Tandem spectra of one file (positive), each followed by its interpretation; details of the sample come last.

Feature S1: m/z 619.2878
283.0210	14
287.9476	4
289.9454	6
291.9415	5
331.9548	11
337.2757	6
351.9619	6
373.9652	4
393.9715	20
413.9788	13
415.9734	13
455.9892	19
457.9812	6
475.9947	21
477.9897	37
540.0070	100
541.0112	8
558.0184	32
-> Tentative composition C27H49NaO12P+. This ion alone may not settle the call. Some main peaks are unassigned, so the spectrum may be mixed. RT 6.5 min.

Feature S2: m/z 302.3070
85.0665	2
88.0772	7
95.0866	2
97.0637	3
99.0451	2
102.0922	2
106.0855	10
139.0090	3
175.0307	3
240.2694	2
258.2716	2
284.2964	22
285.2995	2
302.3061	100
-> Composition C18H40NO2+; not identified further. This scan alone may not settle the call. RT 6.5 min.

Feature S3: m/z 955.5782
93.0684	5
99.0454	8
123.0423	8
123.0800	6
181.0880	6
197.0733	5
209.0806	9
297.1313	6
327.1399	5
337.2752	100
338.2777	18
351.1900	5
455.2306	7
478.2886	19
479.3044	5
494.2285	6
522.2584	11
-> Tentative composition C46H89N2O14P2+. Class: Glycerophospholipids. RT 6.7 min.
Peaks:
494.2285 = C18H42NO10P2+
337.2752 = C21H37O3+
209.0806 = C11H13O4+
123.0800 = C8H11O+

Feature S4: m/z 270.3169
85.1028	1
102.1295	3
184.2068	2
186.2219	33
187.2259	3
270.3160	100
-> Composition C18H40N+; not identified further. This scan alone may not settle the call. RT 6.7 min.
Peaks:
270.3160 = precursor
186.2219 = C12H28N+ (C6H12 lost)
184.2068 = C12H26N+ (C6H14 lost)

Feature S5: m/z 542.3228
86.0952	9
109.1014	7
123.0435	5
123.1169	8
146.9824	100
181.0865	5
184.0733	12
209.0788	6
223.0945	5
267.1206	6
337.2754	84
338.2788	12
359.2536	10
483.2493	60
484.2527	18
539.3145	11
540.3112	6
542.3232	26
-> Ion C26H50NNaO7P+, likely [M+Na]+ of C26H50NO7P; structure open. Class: Glycerophospholipids. RT 6.7 min.
Peaks:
542.3232 = precursor
483.2493 = C23H41NaO7P+ (C3H9N lost)
337.2754 = C21H37O3+
223.0945 = C10H16NaO4+
209.0788 = C9H14NaO4+
181.0865 = C10H13O3+
146.9824 = C2H5NaO4P+
123.1169 = C9H15+
123.0435 = C7H7O2+
109.1014 = C8H13+

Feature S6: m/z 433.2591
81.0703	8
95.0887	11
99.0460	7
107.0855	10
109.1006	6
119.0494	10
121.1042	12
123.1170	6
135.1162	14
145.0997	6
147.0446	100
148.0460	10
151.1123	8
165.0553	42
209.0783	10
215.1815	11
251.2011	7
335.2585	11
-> Ion C25H37O6+, likely [M+H]+ of C25H36O6; structure open. RT 6.8 min.
Peaks:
335.2585 = C21H35O3+ (C4H2O3 lost)
251.2011 = C16H27O2+ (C9H10O4 lost)
165.0553 = C9H9O3+
151.1123 = C10H15O+
147.0446 = C9H7O2+
135.1162 = C10H15+
123.1170 = C9H15+
119.0494 = C8H7O+
109.1006 = C8H13+
107.0855 = C8H11+
81.0703 = C6H9+

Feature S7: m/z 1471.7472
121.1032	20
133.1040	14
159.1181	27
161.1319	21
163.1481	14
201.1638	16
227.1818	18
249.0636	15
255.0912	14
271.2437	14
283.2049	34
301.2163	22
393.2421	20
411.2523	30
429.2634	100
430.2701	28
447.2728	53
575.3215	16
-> By mass alone: 163.1481 C12H19+. RT 6.8 min.

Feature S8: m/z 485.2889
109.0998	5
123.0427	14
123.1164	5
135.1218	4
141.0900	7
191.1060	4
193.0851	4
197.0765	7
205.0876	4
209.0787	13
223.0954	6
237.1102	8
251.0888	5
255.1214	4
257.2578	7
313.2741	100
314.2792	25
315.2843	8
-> Probably LPG 16:0, C22H45O9P, as [M+H]+. RT 7.0 min.
Peaks:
313.2741 = C19H37O3+ (C3H9O6P lost)
123.1164 = C9H15+

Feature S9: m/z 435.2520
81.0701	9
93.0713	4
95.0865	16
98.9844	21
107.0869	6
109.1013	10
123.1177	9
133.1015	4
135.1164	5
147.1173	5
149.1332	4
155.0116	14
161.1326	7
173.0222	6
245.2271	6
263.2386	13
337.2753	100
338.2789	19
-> A weak lead: LPA 18:2, C21H39O7P, [M+H]+. RT 7.0 min.
Peaks:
337.2753 = C21H37O3+ (H3PO4 lost)
263.2386 = C18H31O+ (C3H9O6P lost)
245.2271 = C18H29+ (C3H11O7P lost)
173.0222 = C3H10O6P+
161.1326 = C12H17+
155.0116 = C3H8O5P+
149.1332 = C11H17+
147.1173 = C11H15+
135.1164 = C10H15+
133.1015 = C10H13+
123.1177 = C9H15+
109.1013 = C8H13+
98.9844 = H4O4P+
95.0865 = C7H11+
81.0701 = C6H9+

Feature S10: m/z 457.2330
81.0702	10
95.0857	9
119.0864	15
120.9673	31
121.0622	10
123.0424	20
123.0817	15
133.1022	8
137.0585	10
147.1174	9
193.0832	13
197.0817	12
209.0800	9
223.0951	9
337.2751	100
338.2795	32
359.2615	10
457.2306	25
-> Composition C21H39NaO7P+; not identified further. RT 7.1 min.

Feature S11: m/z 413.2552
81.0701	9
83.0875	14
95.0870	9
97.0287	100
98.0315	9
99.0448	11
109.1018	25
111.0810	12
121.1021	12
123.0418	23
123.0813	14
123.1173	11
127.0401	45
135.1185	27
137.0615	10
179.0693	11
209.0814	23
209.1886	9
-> By mass alone: 123.1173 C9H15+, 123.0813 C8H11O+, 121.1021 C9H13+, 111.0810 C7H11O+, 109.1018 C8H13+, 99.0448 C5H7O2+, 97.0287 C5H5O2+, 81.0701 C6H9+. RT 7.4 min.

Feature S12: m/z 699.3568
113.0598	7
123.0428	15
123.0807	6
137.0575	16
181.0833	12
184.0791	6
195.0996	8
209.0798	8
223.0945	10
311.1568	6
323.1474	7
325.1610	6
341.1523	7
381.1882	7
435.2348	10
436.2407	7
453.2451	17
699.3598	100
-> By mass alone: 123.0807 C8H11O+, 113.0598 C6H9O2+. RT 7.4 min.

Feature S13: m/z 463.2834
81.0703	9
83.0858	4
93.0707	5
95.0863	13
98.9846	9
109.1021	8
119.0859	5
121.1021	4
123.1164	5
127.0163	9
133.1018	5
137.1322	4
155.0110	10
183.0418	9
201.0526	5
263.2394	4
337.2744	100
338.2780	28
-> [M+H]+ of C23H43O7P; a weak lead is CCCCCC=CCC=CCCCCCCCC(=O)OCC(O)COP(=O)(O)OCC or something close to it. Class: Glycerophospholipids. RT 7.5 min.
Peaks:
337.2744 = C21H37O3+ (C2H7O4P lost)
201.0526 = C5H14O6P+
183.0418 = C5H12O5P+
155.0110 = C3H8O5P+
133.1018 = C10H13+
127.0163 = C2H8O4P+
123.1164 = C9H15+
119.0859 = C9H11+
109.1021 = C8H13+
98.9846 = H4O4P+
95.0863 = C7H11+
93.0707 = C7H9+
83.0858 = C6H11+
81.0703 = C6H9+
Ranked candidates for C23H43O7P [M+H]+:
41% CCCCCC=CCC=CCCCCCCCC(=O)OCC(O)COP(=O)(O)OCC
5% CCCCCC=CCC=CCCCCCCCC(=O)OC(CO)COP(=O)(O)OCC (in silico)
54% something else

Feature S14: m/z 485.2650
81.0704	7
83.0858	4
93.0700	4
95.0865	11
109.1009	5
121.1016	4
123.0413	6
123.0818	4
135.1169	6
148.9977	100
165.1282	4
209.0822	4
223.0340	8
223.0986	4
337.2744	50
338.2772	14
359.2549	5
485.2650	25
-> [M+Na]+ of C23H43O7P; a weak lead is CCCCCC=CCC=CCCCCCCCC(=O)OCC(O)COP(=O)(O)OCC or something close to it. Class: Glycerophospholipids. RT 7.5 min.
Peaks:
485.2650 = precursor
337.2744 = C21H37O3+ (C2H6NaO4P lost)
223.0340 = C5H13NaO6P+
148.9977 = C2H7NaO4P+
135.1169 = C10H15+
123.0413 = C5H8NaO2+
121.1016 = C9H13+
109.1009 = C8H13+
95.0865 = C7H11+
83.0858 = C6H11+
81.0704 = C6H9+
Ranked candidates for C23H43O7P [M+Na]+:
35% CCCCCC=CCC=CCCCCCCCC(=O)OCC(O)COP(=O)(O)OCC
7% CCCCCC=CCC=CCCCCCCCC(=O)OCC(O)COP(=O)(OC)OC (in silico)
58% something else

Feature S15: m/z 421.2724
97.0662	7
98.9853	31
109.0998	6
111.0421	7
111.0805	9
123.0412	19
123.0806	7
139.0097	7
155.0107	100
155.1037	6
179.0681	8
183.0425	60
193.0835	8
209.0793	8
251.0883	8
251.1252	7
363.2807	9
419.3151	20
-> Tentative composition C21H42O6P+. RT 7.9 min.
Peaks:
183.0425 = C5H12O5P+
155.0107 = C3H8O5P+
123.0806 = C8H11O+
111.0805 = C7H11O+
98.9853 = H4O4P+
Ranked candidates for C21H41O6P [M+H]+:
19% CCCCCCCC=CCCCCCCCCC1OCC(COP(=O)(O)O)O1
10% CPA(18:0/0:0), CCCCCCCCCCCCCCCCCC(=O)OCC1COP(=O)(O)O1
8% CCCCCCCCC=CCCCCCCCC1OCC(COP(=O)(O)O)O1
63% something else

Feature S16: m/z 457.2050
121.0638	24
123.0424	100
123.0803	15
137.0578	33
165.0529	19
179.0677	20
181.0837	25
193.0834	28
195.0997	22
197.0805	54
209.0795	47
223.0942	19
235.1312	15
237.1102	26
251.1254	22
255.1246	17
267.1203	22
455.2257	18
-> Ion C20H34NaO10+, likely [M+Na]+ of C20H34O10; structure open. RT 9.7 min.
Peaks:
267.1203 = C12H20NaO5+ (C8H14O5 lost)
251.1254 = C12H20NaO4+
237.1102 = C11H18NaO4+
235.1312 = C12H20NaO3+
223.0942 = C10H16NaO4+
209.0795 = C9H14NaO4+
197.0805 = C10H13O4+
195.0997 = C9H16NaO3+
193.0834 = C9H14NaO3+
181.0837 = C8H14NaO3+
179.0677 = C8H12NaO3+
165.0529 = C7H10NaO3+
137.0578 = C6H10NaO2+
123.0803 = C8H11O+
123.0424 = C5H8NaO2+

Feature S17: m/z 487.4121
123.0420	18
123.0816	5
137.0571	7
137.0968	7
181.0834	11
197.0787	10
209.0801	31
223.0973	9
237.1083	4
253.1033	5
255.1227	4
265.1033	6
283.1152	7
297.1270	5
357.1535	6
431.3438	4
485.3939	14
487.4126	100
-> By mass alone: 137.0968 C9H13O+. RT 9.8 min.

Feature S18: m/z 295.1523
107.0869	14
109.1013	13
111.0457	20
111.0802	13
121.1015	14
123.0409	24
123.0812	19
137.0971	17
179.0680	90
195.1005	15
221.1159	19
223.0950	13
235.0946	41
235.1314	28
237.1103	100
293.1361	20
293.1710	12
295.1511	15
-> Tentative composition C14H24NaO5+. This scan alone may not settle the call. RT 9.9 min.
Peaks:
295.1511 = precursor
237.1103 = C11H18NaO4+ (C3H6O lost)
235.1314 = C12H20NaO3+ (C2H4O2 lost)
235.0946 = C11H16NaO4+ (C3H8O lost)
223.0950 = C10H16NaO4+ (C4H8O lost)
221.1159 = C11H18NaO3+ (C3H6O2 lost)
195.1005 = C9H16NaO3+ (C5H8O2 lost)
179.0680 = C8H12NaO3+ (C6H12O2 lost)
137.0971 = C9H13O+ (C5H11NaO4 lost)
123.0812 = C8H11O+ (C6H13NaO4 lost)
121.1015 = C9H13+ (C5H11NaO5 lost)
111.0802 = C7H11O+ (C7H13NaO4 lost)
109.1013 = C8H13+ (C6H11NaO5 lost)
Ranked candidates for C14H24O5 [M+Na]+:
12% 1,2-bis[(4S)-2,2-dimethyl-1,3-dioxolan-4-yl]but-3-en-2-ol, C=CC(O)(CC1COC(C)(C)O1)C1COC(C)(C)O1
88% something else

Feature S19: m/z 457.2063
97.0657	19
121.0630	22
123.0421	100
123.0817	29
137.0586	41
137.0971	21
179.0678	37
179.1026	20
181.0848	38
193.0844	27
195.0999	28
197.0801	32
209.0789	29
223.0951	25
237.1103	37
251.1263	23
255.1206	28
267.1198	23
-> Ion C20H34NaO10+, likely [M+Na]+ of C20H34O10; structure open. RT 10.2 min.
Peaks:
267.1198 = C12H20NaO5+ (C8H14O5 lost)
255.1206 = C11H20NaO5+
251.1263 = C12H20NaO4+
237.1103 = C11H18NaO4+
223.0951 = C10H16NaO4+
209.0789 = C9H14NaO4+
195.0999 = C9H16NaO3+
193.0844 = C9H14NaO3+
181.0848 = C8H14NaO3+
179.0678 = C8H12NaO3+
137.0971 = C9H13O+
137.0586 = C6H10NaO2+
123.0817 = C8H11O+
123.0421 = C5H8NaO2+
121.0630 = C6H10NaO+
97.0657 = C6H9O+

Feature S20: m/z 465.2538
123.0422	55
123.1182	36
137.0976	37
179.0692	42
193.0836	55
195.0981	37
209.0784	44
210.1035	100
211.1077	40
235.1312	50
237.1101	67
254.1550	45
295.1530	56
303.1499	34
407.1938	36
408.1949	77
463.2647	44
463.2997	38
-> No confident match or formula. RT 10.6 min.

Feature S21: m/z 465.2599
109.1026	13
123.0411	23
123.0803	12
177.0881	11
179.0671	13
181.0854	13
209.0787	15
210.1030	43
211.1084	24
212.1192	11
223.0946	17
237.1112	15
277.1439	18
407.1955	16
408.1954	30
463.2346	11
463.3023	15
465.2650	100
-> Not annotated. RT 10.6 min.

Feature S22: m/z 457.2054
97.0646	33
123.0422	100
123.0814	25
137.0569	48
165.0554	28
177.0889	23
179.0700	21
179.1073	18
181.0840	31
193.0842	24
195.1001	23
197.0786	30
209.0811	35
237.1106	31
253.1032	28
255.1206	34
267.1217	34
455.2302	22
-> Tentative composition C20H34NaO10+. The call may need more than this one scan. RT 10.8 min.
Peaks:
267.1217 = C12H20NaO5+ (C8H14O5 lost)
255.1206 = C11H20NaO5+
237.1106 = C11H18NaO4+
209.0811 = C11H13O4+
197.0786 = C8H14NaO4+
195.1001 = C9H16NaO3+
193.0842 = C9H14NaO3+
181.0840 = C8H14NaO3+
179.1073 = C11H15O2+
179.0700 = C10H11O3+
177.0889 = C9H14NaO2+
165.0554 = C9H9O3+
137.0569 = C6H10NaO2+
123.0814 = C8H11O+
123.0422 = C5H8NaO2+
97.0646 = C6H9O+

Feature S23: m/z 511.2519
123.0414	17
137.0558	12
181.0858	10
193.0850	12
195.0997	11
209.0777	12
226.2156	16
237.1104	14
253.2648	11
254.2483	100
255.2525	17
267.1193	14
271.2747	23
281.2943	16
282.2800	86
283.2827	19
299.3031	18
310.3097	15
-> Tentative composition C22H35N6O8+. The call may need more than this one scan. RT 11.0 min.
Peaks:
267.1193 = C9H19N2O7+
254.2483 = C16H32NO+
237.1104 = C9H13N6O2+
195.0997 = C7H11N6O+
193.0850 = C9H11N3O2+•
181.0858 = C10H13O3+
137.0558 = C3H9N2O4+
Ranked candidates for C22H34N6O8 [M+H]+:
52% CC(NC(=O)C1CCCN1C(=O)CNC(=O)C1CC(O)CN1C(=O)C1CCCN1C(=O)CN)C(=O)O
48% something else

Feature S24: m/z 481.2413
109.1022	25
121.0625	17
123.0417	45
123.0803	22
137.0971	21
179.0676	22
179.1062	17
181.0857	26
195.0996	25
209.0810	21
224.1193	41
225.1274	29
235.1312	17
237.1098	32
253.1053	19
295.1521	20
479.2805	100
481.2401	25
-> By mass alone: 137.0971 C9H13O+. RT 11.2 min.

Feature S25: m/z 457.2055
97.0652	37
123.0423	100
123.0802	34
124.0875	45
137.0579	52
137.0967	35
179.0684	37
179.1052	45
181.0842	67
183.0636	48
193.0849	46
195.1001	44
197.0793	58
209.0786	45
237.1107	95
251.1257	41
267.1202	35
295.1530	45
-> Neutral losses: C6H10O5 to 295.1530. By mass alone: 137.0967 C9H13O+, 124.0875 C6H10N3+, 97.0652 C6H9O+. RT 11.3 min.

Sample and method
Source given for the study: Homo sapiens
Instrument: maXis
Study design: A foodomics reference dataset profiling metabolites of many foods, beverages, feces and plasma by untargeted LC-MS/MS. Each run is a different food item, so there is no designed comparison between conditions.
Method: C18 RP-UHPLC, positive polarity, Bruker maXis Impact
Extract: ethanol
Material: green.pepper
Dataset: CIAO C18-LC-MS/MS Positive Polarity
Tags: fecal, plasma, food
